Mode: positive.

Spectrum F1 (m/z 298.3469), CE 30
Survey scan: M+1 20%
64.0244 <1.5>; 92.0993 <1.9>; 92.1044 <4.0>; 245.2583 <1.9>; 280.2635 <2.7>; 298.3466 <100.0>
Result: Best ion formula, uncertain: C20H44N+. RT 83 s.

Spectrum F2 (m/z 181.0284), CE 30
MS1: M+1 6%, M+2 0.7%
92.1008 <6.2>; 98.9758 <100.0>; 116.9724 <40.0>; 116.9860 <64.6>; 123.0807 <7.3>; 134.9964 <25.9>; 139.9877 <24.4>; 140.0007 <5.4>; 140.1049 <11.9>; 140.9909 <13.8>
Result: Reads as inorganic or metal-containing ion. RT 88 s.

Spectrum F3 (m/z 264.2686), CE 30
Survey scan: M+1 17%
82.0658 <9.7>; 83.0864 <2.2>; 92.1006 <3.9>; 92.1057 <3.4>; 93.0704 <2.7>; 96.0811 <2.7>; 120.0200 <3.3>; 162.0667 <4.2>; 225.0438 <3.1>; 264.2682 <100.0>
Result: Best ion formula, uncertain: C18H34N+. Possibly formed in the source. RT 85 s.

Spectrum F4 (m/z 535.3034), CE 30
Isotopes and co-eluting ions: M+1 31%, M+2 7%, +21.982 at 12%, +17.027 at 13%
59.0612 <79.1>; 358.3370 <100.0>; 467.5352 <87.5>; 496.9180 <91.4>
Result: Best ion formula, uncertain: C26H48O9P+. A better scan would help confirm this. Some main peaks are unassigned, so the spectrum may be mixed. RT 88 s.

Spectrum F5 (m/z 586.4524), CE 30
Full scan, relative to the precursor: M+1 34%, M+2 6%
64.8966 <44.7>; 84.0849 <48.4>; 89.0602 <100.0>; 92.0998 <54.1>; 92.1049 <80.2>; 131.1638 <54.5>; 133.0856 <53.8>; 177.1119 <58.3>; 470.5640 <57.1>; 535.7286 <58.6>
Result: Best ion formula, uncertain: C29H64NO10+. Some main peaks are unassigned, so the spectrum may be mixed. RT 87 s.

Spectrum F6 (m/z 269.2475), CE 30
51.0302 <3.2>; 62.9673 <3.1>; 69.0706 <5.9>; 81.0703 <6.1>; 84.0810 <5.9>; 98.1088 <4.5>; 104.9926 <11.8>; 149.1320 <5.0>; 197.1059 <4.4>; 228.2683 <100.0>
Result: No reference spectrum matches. Formula: undetermined. Small ions: 81.0703 C6H9+, 69.0706 C5H9+. The spectrum may be mixed. RT 86 s.

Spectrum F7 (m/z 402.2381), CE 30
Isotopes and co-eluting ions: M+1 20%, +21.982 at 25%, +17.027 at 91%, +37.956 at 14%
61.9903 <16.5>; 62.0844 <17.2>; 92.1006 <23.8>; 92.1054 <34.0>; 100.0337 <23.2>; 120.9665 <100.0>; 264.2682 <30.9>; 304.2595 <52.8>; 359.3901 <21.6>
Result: The ion is C18H38NNaO5P+. This ion alone may not settle the call. Some main peaks are unassigned, so the spectrum may be mixed. RT 86 s.

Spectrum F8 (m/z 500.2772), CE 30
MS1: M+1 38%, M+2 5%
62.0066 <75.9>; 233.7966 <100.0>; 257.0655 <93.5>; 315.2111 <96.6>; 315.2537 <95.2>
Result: Best ion formula, uncertain: C28H34N7O2+. A better scan would help confirm this. RT 84 s.

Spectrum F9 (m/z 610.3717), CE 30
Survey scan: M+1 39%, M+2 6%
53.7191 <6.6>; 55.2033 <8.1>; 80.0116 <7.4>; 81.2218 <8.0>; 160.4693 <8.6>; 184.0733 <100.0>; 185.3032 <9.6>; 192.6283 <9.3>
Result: Likely the lipid PC 21:1;O2 (C29H56NO10P, [M+H]+). A better scan would help confirm this. RT 85 s.
Assigned peaks: 184.0733: C5H15NO4P+

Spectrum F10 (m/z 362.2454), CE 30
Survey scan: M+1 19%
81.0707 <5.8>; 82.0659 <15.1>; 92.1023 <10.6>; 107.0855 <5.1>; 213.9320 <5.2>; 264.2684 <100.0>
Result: The ion is C18H37NO4P+. RT 86 s.

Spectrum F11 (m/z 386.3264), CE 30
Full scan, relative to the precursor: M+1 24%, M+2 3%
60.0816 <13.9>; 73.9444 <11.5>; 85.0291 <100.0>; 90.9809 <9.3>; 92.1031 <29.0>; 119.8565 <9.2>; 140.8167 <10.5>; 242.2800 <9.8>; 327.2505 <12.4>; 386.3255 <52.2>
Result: The ion is C22H44NO4+. A better scan would help confirm this. RT 84 s.
Assigned peaks: 386.3255: C22H44NO4+ precursor; 85.0291: C4H5O2+; 60.0816: C3H10N+

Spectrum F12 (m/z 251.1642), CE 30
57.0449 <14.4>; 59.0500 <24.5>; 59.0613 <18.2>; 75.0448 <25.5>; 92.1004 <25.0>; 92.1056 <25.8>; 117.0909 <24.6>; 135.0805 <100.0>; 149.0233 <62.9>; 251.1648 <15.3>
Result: Best ion formula, uncertain: C15H23O3+. A better scan would help confirm this. The spectrum may be mixed. RT 84 s.
Assigned peaks: 251.1648: C15H23O3+ precursor; 135.0805: C9H11O+; 117.0909: C6H13O2+; 75.0448: C3H7O2+; 59.0500: C3H7O+

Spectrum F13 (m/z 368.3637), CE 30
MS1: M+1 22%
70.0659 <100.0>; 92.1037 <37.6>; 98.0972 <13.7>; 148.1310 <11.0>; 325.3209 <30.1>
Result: Best ion formula, uncertain: C22H46N3O+. This ion alone may not settle the call. RT 84 s.
Assigned peaks: 98.0972: C6H12N+; 70.0659: C4H8N+

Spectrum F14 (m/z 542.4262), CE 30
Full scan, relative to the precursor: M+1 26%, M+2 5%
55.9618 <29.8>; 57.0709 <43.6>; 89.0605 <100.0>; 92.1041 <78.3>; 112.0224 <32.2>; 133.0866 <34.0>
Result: Best ion formula, uncertain: C27H60NO9+. RT 88 s.
Assigned peaks: 133.0866: C6H13O3+; 89.0605: C4H9O2+; 57.0709: C4H9+
Chance of each structure for C27H56O9 [M+NH4]+: CCCCCCCCCCCOCCOCCOCCOCCOCCOCCOCCOCCO 22%; not listed 78%

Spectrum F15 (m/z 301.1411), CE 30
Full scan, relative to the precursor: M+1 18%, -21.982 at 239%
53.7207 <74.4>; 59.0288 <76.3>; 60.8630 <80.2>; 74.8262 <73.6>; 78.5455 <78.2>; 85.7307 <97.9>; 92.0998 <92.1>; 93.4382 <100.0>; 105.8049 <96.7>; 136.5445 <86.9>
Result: The ion is C16H22NaO4+. This ion alone may not settle the call. Some main peaks are unassigned, so the spectrum may be mixed. RT 87 s.

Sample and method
Source: Homo sapiens
MS platform: Thermo Q Exactive Orbitrap
Material: cultured CD34+-derived reticulocytes
Extract: MeOH:MeCN:H2O (5:3:2)
Method: lipidomics, positive mode
Project: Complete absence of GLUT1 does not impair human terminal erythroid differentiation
